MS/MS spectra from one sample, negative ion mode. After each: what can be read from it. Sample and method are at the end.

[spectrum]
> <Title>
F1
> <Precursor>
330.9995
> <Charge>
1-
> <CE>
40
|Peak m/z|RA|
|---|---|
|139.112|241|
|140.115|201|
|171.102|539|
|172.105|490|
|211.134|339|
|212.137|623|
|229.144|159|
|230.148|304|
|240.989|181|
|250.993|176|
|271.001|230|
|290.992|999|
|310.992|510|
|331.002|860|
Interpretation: Formula: undetermined. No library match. The spectrum may be mixed. Observed at 384 s.

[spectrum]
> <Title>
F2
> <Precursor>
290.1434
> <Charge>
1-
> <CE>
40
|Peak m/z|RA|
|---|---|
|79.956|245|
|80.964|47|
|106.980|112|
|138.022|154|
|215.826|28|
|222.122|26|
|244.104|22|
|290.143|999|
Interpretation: Candidate ion formulas, none certain: C13H24NO4S- (score 0.87, explains 58%). Top candidate: [M-H]- of C13H25NO4S. If C13H24NO4S-: assigned ions: 138.022 C3H8NO3S-, 106.980 C2H3O3S-, 80.964 HO3S-. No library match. Observed at 384 s.

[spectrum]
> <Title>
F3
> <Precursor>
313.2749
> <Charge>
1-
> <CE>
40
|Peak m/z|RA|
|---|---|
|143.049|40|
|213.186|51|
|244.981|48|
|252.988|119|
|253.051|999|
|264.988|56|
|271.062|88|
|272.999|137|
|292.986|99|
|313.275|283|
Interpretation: Composition C19H37O3-; not identified further. Some main peaks are unassigned, so the spectrum may be mixed. The spectrum may be mixed. Observed at 384 s.

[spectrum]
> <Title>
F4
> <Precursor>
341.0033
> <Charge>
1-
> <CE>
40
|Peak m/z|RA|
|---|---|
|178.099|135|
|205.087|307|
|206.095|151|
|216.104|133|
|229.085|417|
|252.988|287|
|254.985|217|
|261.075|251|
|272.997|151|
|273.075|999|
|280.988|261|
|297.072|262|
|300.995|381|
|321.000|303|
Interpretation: Formula: undetermined. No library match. The spectrum may be mixed. Observed at 384 s.

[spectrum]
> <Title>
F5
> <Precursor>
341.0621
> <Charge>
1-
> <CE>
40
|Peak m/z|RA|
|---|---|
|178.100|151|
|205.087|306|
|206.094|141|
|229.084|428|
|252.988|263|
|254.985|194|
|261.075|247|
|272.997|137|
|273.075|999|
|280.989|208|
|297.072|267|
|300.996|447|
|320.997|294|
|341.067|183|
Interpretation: Formula: undetermined. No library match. The spectrum may be mixed. Observed at 384 s.

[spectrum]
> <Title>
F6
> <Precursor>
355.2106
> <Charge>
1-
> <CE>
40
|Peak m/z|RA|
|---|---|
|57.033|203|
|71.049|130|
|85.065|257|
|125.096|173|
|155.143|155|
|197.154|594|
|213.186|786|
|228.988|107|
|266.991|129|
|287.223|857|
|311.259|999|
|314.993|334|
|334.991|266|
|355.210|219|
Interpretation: Ion formula probably C17H32NaO6-. This ion alone may not settle the call. The spectrum may be mixed. Observed at 384 s.

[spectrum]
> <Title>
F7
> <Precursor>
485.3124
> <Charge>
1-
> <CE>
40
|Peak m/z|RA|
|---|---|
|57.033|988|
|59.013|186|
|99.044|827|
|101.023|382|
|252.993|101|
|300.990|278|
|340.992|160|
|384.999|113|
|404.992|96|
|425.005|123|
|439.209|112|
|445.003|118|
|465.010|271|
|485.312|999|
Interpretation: Formula: undetermined. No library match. The spectrum may be mixed. Observed at 385 s.

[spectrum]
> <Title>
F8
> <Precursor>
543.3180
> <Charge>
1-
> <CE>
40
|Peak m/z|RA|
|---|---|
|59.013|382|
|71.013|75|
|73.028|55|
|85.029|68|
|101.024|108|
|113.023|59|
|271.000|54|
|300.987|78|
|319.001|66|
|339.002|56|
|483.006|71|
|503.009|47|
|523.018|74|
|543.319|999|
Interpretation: Formula: undetermined. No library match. The spectrum may be mixed. Observed at 385 s.

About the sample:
Sample origin: Triticum aestivum
Instrument: Thermo Q Exactive HF-X Orbitrap
Study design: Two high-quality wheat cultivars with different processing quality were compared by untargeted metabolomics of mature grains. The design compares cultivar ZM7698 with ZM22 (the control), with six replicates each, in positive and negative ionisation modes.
Material: grain
Method: negative polarity, C18
Strain: Zhoumai 22
Extract: 80% methanol
Sample metadata: cultivar: ZM22
Data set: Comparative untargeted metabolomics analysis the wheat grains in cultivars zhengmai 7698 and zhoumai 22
